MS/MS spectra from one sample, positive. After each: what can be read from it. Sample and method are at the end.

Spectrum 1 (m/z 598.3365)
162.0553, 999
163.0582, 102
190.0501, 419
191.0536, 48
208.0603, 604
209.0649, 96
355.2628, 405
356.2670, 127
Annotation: Best ion formula, uncertain: C34H48NO8+. This ion alone may not settle the call. tR 5.9 min.
Annotated peaks: 162.0553 C9H8NO2+; 190.0501 C10H8NO3+; 208.0603 C10H10NO4+; 355.2628 C24H35O2+

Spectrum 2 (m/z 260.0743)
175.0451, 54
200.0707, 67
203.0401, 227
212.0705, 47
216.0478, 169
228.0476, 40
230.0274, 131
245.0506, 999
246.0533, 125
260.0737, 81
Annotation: Likely formula C14H13NO2S ([M+H]+, ion C14H14NO2S+). tR 5.9 min.
Annotated peaks: 200.0707 C12H10NO2+; 212.0705 C13H10NO2+; 216.0478 C12H10NOS+; 228.0476 C13H10NOS+; 230.0274 C12H8NO2S+; 260.0737 C14H14NO2S+ precursor

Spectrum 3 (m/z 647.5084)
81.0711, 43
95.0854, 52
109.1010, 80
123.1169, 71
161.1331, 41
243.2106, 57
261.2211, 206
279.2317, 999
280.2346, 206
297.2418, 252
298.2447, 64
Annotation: Best ion formula, uncertain: C36H71O9+. tR 6.1 min.
Annotated peaks: 81.0711 C6H9+; 95.0854 C7H11+; 109.1010 C8H13+; 123.1169 C9H15+; 161.1331 C12H17+; 243.2106 C18H27+; 261.2211 C18H29O+; 279.2317 C18H31O2+; 297.2418 C18H33O3+

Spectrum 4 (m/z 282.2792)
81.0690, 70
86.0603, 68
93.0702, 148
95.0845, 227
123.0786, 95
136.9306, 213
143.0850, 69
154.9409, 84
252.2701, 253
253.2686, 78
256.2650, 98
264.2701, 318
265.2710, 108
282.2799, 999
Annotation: Composition C18H36NO+; not identified further. tR 6.2 min.
Annotated peaks: 81.0690 C6H9+; 86.0603 C4H8NO+; 93.0702 C7H9+; 95.0845 C7H11+; 252.2701 C17H34N+; 256.2650 C16H34NO+; 264.2701 C18H34N+; 282.2799 C18H36NO+ precursor

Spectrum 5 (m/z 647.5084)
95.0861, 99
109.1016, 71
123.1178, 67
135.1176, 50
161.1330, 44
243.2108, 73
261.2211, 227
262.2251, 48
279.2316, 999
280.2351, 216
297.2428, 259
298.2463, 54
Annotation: Best ion formula, uncertain: C36H71O9+. tR 6.2 min.
Annotated peaks: 95.0861 C7H11+; 109.1016 C8H13+; 123.1178 C9H15+; 135.1176 C10H15+; 161.1330 C12H17+; 243.2108 C18H27+; 261.2211 C18H29O+; 279.2316 C18H31O2+; 297.2428 C18H33O3+

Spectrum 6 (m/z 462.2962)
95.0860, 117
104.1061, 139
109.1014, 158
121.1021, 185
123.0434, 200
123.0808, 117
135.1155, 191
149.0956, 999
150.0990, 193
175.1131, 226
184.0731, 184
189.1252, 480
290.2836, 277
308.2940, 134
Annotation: Probably LPE O-18:3, C23H44NO6P, as [M+H]+. A better scan would help confirm this. tR 6.5 min.
Annotated peaks: 95.0860 C7H11+; 104.1061 C5H14NO+; 109.1014 C8H13+; 121.1021 C9H13+; 123.0434 C7H7O2+; 123.0808 C8H11O+; 135.1155 C10H15+; 149.0956 C10H13O+; 175.1131 C12H15O+; 184.0731 C5H15NO4P+; 290.2836 C20H36N+; 308.2940 C20H38NO+

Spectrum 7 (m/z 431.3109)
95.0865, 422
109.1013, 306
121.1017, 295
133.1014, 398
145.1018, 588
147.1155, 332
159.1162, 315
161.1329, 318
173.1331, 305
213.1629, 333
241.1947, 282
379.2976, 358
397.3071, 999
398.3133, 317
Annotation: Best ion formula, uncertain: C27H43O4+. tR 6.6 min.
Annotated peaks: 95.0865 C7H11+; 109.1013 C8H13+; 121.1017 C9H13+; 133.1014 C10H13+; 145.1018 C11H13+; 147.1155 C11H15+; 159.1162 C12H15+; 161.1329 C12H17+; 173.1331 C13H17+; 213.1629 C16H21+; 241.1947 C18H25+

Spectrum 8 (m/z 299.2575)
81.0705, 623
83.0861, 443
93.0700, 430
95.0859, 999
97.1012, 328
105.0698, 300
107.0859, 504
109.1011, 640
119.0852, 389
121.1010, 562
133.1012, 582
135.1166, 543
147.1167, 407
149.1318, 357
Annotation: A weak lead: FA 16:1;O ethyl ester, C18H34O3, [M+H]+. tR 6.7 min.
Annotated peaks: 81.0705 C6H9+; 83.0861 C6H11+; 93.0700 C7H9+; 95.0859 C7H11+; 97.1012 C7H13+; 105.0698 C8H9+; 107.0859 C8H11+; 109.1011 C8H13+; 119.0852 C9H11+; 121.1010 C9H13+; 133.1012 C10H13+; 135.1166 C10H15+; 147.1167 C11H15+; 149.1318 C11H17+

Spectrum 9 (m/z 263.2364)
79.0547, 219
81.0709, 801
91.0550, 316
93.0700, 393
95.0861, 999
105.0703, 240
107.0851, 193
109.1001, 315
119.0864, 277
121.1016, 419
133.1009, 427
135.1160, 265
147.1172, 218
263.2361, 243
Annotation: Composition C18H31O+; not identified further. Likely class: Fatty Acyls. tR 6.7 min.
Annotated peaks: 79.0547 C6H7+; 81.0709 C6H9+; 91.0550 C7H7+; 93.0700 C7H9+; 95.0861 C7H11+; 105.0703 C8H9+; 107.0851 C8H11+; 109.1001 C8H13+; 119.0864 C9H11+; 121.1016 C9H13+; 133.1009 C10H13+; 135.1160 C10H15+; 147.1172 C11H15+; 263.2361 C18H31O+ precursor

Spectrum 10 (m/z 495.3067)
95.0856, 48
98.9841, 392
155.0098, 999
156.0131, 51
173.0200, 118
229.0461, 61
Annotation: Likely formula C24H47O8P ([M+H]+, ion C24H48O8P+). Likely class: Glycerophospholipids. tR 7.1 min.
Annotated peaks: 95.0856 C7H11+; 98.9841 H4O4P+; 155.0098 C3H8O5P+; 173.0200 C3H10O6P+; 229.0461 C6H14O7P+

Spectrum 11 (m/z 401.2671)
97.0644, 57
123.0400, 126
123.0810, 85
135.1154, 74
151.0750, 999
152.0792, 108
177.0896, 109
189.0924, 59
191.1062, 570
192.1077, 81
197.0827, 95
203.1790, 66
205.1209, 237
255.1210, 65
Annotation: [M+H]+ of C25H36O4; best candidate, uncertain: 11'-carboxy-gamma-tocotrienol, CC(=CCCC1(C)CCc2cc(O)c(C)c(C)c2O1)CCC=C(C)CCC(=O)O. Likely class: Prenol lipids. tR 7.1 min.
Ranked candidates for C25H36O4 [M+H]+: 0.54 11'-carboxy-gamma-tocotrienol, CC(=CCCC1(C)CCc2cc(O)c(C)c(C)c2O1)CCC=C(C)CCC(=O)O; 0.46 not listed
Annotated peaks: 97.0644 C6H9O+; 123.0810 C8H11O+; 135.1154 C10H15+; 151.0750 C9H11O2+; 177.0896 C11H13O2+; 189.0924 C12H13O2+; 191.1062 C12H15O2+; 197.0827 C10H13O4+; 203.1790 C15H23+; 205.1209 C13H17O2+

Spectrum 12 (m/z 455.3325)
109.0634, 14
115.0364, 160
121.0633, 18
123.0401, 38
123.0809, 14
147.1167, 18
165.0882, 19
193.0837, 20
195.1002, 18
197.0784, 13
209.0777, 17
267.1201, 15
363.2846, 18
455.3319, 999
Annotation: Best ion formula, uncertain: C24H48NaO6+. A better scan would help confirm this. tR 7.2 min.
Annotated peaks: 115.0364 C3H8NaO3+; 123.0401 C5H8NaO2+; 123.0809 C8H11O+; 147.1167 C11H15+; 165.0882 C8H14NaO2+; 197.0784 C8H14NaO4+; 363.2846 C21H40NaO3+; 455.3319 C24H48NaO6+ precursor

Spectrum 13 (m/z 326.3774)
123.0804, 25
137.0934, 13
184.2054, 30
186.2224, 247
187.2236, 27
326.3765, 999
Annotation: Composition C22H48N+; not identified further. Likely class: Organonitrogen compounds. A better scan would help confirm this. tR 7.3 min.
Annotated peaks: 184.2054 C12H26N+; 186.2224 C12H28N+; 326.3765 C22H48N+ precursor

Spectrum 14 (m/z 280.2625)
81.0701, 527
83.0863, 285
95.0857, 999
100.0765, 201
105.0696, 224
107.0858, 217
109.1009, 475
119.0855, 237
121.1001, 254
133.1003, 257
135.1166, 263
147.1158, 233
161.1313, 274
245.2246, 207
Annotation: A weak lead: FA 18:2 amide, C18H33NO, [M+H]+. tR 7.5 min.
Annotated peaks: 81.0701 C6H9+; 83.0863 C6H11+; 95.0857 C7H11+; 100.0765 C5H10NO+; 105.0696 C8H9+; 107.0858 C8H11+; 109.1009 C8H13+; 119.0855 C9H11+; 121.1001 C9H13+; 133.1003 C10H13+; 135.1166 C10H15+; 147.1158 C11H15+; 245.2246 C18H29+

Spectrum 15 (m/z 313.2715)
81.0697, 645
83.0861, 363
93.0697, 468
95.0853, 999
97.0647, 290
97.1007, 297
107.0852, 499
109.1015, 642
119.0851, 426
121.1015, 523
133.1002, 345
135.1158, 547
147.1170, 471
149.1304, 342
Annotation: Best ion formula, uncertain: C19H37O3+. tR 7.6 min.
Annotated peaks: 81.0697 C6H9+; 83.0861 C6H11+; 93.0697 C7H9+; 95.0853 C7H11+; 97.0647 C6H9O+; 97.1007 C7H13+; 107.0852 C8H11+; 109.1015 C8H13+; 119.0851 C9H11+; 121.1015 C9H13+; 133.1002 C10H13+; 135.1158 C10H15+; 147.1170 C11H15+

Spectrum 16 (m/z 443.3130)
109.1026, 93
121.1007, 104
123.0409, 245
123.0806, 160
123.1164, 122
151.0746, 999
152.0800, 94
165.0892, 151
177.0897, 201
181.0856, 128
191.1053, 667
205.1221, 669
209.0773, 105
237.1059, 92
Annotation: Tentatively CC(=CCCC1(C)CCc2c(C)c(O)cc(C)c2O1)CCC=C(C)CCCC(C)C(=O)O or a related isomer (C28H42O4, [M+H]+). tR 7.8 min.
Ranked candidates for C28H42O4 [M+H]+: 0.08 CC(=CCCC1(C)CCc2c(C)c(O)cc(C)c2O1)CCC=C(C)CCCC(C)C(=O)O; 0.08 COc1cc(C)c2c(c1)CCC(C)(CCC=C(C)CCC=C(C)CCCC(C)C(=O)O)O2; 0.07 CC(=CCCC1(C)CCc2cc(O)c(C)c(C)c2O1)CCC=C(C)CCCC(C)C(=O)O (in silico); 0.04 COC(=O)C(C)CCCC(C)=CCCC(C)=CCCC1(C)CCc2cc(O)cc(C)c2O1; 0.73 not listed
Annotated peaks: 109.1026 C8H13+; 121.1007 C9H13+; 123.0806 C8H11O+; 123.1164 C9H15+; 151.0746 C9H11O2+; 177.0897 C11H13O2+; 181.0856 C10H13O3+; 191.1053 C12H15O2+; 205.1221 C13H17O2+

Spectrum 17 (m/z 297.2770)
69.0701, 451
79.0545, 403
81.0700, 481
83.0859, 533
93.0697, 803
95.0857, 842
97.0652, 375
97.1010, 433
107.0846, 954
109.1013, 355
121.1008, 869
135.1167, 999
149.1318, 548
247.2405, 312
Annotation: Likely formula C19H36O2 ([M+H]+, ion C19H37O2+). Likely class: Fatty Acyls. tR 8.1 min.
Annotated peaks: 69.0701 C5H9+; 79.0545 C6H7+; 81.0700 C6H9+; 83.0859 C6H11+; 93.0697 C7H9+; 95.0857 C7H11+; 97.0652 C6H9O+; 97.1010 C7H13+; 107.0846 C8H11+; 109.1013 C8H13+; 121.1008 C9H13+; 135.1167 C10H15+; 149.1318 C11H17+; 247.2405 C18H31+

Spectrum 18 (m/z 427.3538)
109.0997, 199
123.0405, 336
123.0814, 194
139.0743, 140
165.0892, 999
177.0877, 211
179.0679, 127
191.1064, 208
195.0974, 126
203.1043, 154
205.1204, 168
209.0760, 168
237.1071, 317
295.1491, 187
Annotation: Composition C29H47O2+; not identified further. A better scan would help confirm this. Much of the strong signal is not assigned to this ion. tR 8.2 min.

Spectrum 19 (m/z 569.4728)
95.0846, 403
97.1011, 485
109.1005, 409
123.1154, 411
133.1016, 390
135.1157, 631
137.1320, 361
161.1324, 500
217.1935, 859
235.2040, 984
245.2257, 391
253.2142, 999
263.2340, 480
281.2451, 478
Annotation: Best ion formula, uncertain: C34H65O6+. This ion alone may not settle the call. tR 8.3 min.
Annotated peaks: 95.0846 C7H11+; 97.1011 C7H13+; 109.1005 C8H13+; 123.1154 C9H15+; 133.1016 C10H13+; 135.1157 C10H15+; 137.1320 C10H17+; 161.1324 C12H17+; 217.1935 C16H25+; 235.2040 C16H27O+; 245.2257 C18H29+; 253.2142 C16H29O2+; 281.2451 C18H33O2+

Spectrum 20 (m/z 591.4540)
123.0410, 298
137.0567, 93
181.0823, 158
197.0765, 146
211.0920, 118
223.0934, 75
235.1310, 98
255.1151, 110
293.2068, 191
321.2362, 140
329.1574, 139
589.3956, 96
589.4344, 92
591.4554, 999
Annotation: Best ion formula, uncertain: C34H64NaO6+. A better scan would help confirm this. tR 8.3 min.
Ranked candidates for C34H64O6 [M+Na]+: 0.10 4,7-di(nonanoyloxy)heptyl nonanoate, CCCCCCCCC(=O)OCCCC(CCCOC(=O)CCCCCCCC)OC(=O)CCCCCCCC; 0.90 not listed
Annotated peaks: 123.0410 C5H8NaO2+; 137.0567 C6H10NaO2+; 181.0823 C8H14NaO3+; 197.0765 C8H14NaO4+; 211.0920 C9H16NaO4+; 223.0934 C10H16NaO4+; 293.2068 C16H30NaO3+; 591.4554 C34H64NaO6+ precursor

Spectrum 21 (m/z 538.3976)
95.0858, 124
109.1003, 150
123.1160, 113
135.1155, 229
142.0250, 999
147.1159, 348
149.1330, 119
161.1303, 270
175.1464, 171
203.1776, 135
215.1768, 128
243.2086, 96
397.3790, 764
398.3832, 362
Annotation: [M+H]+ of C31H56NO4P, probably CCC(CCC(C)C1CCC2C3CC=C4CC(OP(=O)(O)OCCN)CCC4(C)C3CCC12C)C(C)C. tR 8.7 min.
Ranked candidates for C31H56NO4P [M+H]+: 0.73 CCC(CCC(C)C1CCC2C3CC=C4CC(OP(=O)(O)OCCN)CCC4(C)C3CCC12C)C(C)C; 0.27 not listed
Annotated peaks: 95.0858 C7H11+; 109.1003 C8H13+; 123.1160 C9H15+; 135.1155 C10H15+; 142.0250 C2H9NO4P+; 147.1159 C11H15+; 149.1330 C11H17+; 203.1776 C15H23+; 243.2086 C18H27+

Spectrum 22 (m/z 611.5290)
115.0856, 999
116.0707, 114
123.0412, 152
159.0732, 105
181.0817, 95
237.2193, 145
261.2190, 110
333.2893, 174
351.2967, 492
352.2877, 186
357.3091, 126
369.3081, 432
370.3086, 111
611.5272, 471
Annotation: Likely formula C36H70N2O5 ([M+H]+, ion C36H71N2O5+). Likely class: Carboxylic acids and derivatives. A better scan would help confirm this. tR 9.3 min.
Ranked candidates for C36H70N2O5 [M+H]+: 0.07 CCCCCCCCCCCCCC(CC(=O)NC(CCCN)C(=O)O)OC(=O)CCCCCCCCCCCC(C)C (in silico); 0.03 CCCCCCCCCCCCCCC(=O)OC(CCCCCCCCCCCCC)CC(=O)NC(CCCN)C(=O)O (in silico); 0.90 not listed
Annotated peaks: 115.0856 C5H11N2O+; 116.0707 C5H10NO2+; 123.0412 C2H7N2O4+; 181.0817 C5H13N2O5+; 237.2193 C16H29O+; 333.2893 C21H37N2O+; 352.2877 C21H38NO3+; 357.3091 C20H41N2O3+; 369.3081 C21H41N2O3+

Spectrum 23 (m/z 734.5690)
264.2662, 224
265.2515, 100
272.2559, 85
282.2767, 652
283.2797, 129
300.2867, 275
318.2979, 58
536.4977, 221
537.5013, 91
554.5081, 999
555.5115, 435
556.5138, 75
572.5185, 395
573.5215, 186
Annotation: Losses from the precursor: C6H10O5 to 572.5185, C6H12O6 to 554.5081. No confident formula. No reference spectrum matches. tR 9.3 min.

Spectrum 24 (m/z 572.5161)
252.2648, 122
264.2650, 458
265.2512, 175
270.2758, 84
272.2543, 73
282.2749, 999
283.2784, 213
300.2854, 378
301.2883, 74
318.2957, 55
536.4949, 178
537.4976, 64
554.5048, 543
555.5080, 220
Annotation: Losses from the precursor: H2O to 554.5048, 2 H2O to 536.4949. No confident formula. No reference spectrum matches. tR 10.0 min.

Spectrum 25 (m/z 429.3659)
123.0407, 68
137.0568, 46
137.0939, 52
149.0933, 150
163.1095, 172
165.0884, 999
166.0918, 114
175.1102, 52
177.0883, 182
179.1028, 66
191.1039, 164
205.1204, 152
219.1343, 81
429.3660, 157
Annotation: Candidate ion formulas, none certain: C24H49N2O4+, score 0.14. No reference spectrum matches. tR 10.0 min.

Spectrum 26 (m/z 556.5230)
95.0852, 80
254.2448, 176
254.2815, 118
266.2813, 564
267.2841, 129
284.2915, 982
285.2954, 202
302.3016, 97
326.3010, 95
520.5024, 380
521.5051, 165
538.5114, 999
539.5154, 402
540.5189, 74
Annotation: Losses from the precursor: H2O to 538.5114, 2 H2O to 520.5024. No confident formula. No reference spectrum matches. tR 10.3 min.

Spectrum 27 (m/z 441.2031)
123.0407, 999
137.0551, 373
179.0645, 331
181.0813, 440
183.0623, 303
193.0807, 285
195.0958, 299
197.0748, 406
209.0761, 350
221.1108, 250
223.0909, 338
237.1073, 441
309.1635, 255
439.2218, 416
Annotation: Losses from the precursor: C5H8O4 to 309.1635. No confident formula. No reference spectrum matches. tR 10.3 min.

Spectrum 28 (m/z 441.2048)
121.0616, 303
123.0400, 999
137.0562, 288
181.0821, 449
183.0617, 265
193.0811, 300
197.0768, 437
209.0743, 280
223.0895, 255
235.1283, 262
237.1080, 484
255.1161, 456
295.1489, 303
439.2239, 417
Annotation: Likely formula C20H34O9 ([M+Na]+, ion C20H34NaO9+). A better scan would help confirm this. tR 10.3 min.
Annotated peaks: 121.0616 C6H10NaO+; 123.0400 C5H8NaO2+; 137.0562 C6H10NaO2+; 181.0821 C8H14NaO3+; 183.0617 C7H12NaO4+; 197.0768 C8H14NaO4+; 235.1283 C12H20NaO3+; 237.1080 C11H18NaO4+; 295.1489 C14H24NaO5+

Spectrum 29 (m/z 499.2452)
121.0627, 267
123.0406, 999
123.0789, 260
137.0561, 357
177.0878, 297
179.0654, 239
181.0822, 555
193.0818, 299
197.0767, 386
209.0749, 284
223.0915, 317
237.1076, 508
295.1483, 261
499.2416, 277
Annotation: Best ion formula, uncertain: C23H40NaO10+. A better scan would help confirm this. tR 10.5 min.
Annotated peaks: 121.0627 C6H10NaO+; 123.0406 C5H8NaO2+; 137.0561 C6H10NaO2+; 177.0878 C9H14NaO2+; 181.0822 C8H14NaO3+; 193.0818 C9H14NaO3+; 197.0767 C8H14NaO4+; 237.1076 C11H18NaO4+

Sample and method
Organism: Mus musculus
Mass spectrometer: maXis
Preparation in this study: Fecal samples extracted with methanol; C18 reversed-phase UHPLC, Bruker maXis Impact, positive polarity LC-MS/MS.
This injection: method: C18 RP-UHPLC, positive mode, maXis Impact; extract: methanol; material: feces
Study: SEED Mouse Fecal
Tags: mouse, fecal, SEED
